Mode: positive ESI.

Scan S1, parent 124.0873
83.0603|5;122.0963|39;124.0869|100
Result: Best ion formula, uncertain: C6H10N3+. RT 19.4 min.

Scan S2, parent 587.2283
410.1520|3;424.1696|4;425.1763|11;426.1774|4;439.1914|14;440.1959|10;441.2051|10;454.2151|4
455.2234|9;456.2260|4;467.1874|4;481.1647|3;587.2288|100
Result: Mass differences fit C6H10O5 to 425.1763. RT 19.7 min.

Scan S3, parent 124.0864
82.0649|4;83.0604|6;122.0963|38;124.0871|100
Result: Likely formula C6H9N3 ([M+H]+, ion C6H10N3+). RT 19.8 min.

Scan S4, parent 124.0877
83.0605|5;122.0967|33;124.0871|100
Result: Best ion formula, uncertain: C6H10N3+. RT 20.0 min.

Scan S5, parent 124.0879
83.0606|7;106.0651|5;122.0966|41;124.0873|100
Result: Likely formula C6H9N3 ([M+H]+, ion C6H10N3+). RT 20.0 min.

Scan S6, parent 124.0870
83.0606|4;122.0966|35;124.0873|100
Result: Best ion formula, uncertain: C6H10N3+. RT 20.0 min.

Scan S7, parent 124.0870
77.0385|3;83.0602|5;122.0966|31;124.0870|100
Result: Best ion formula, uncertain: C6H10N3+. RT 20.1 min.

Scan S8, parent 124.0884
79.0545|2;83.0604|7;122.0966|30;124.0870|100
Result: Likely formula C6H9N3 ([M+H]+, ion C6H10N3+). RT 20.1 min.

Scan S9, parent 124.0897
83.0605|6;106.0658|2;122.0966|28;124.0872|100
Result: Best ion formula, uncertain: C6H10N3+. RT 20.3 min.

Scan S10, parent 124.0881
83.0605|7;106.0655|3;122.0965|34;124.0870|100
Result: Likely formula C6H9N3 ([M+H]+, ion C6H10N3+). RT 20.3 min.

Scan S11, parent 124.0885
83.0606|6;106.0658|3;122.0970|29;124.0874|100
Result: Likely formula C6H9N3 ([M+H]+, ion C6H10N3+). RT 20.4 min.

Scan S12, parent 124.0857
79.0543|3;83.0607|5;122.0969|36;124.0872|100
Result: Likely formula C6H9N3 ([M+H]+, ion C6H10N3+). RT 20.5 min.

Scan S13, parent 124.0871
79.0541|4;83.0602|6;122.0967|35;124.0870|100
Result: Best ion formula, uncertain: C6H10N3+. RT 20.5 min.

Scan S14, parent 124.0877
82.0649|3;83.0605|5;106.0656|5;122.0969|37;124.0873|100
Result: Best ion formula, uncertain: C6H10N3+. RT 20.5 min.

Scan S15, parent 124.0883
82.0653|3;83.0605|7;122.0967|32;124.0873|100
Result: Best ion formula, uncertain: C6H10N3+. RT 20.6 min.

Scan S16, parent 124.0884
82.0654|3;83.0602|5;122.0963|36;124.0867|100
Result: Best ion formula, uncertain: C6H10N3+. RT 20.7 min.

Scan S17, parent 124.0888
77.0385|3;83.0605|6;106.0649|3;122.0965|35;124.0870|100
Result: Likely formula C6H9N3 ([M+H]+, ion C6H10N3+). RT 20.7 min.

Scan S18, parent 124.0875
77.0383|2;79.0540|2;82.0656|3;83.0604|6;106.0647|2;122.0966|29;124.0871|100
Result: Best ion formula, uncertain: C6H10N3+. RT 20.7 min.

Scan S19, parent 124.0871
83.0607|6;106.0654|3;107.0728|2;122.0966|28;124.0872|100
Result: Best ion formula, uncertain: C6H10N3+. This scan alone may not settle the call. RT 20.8 min.

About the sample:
Species: Pseudo-nitzschia multistriata
Mass spectrometer: Bruker Daltonics maXis series
Sample: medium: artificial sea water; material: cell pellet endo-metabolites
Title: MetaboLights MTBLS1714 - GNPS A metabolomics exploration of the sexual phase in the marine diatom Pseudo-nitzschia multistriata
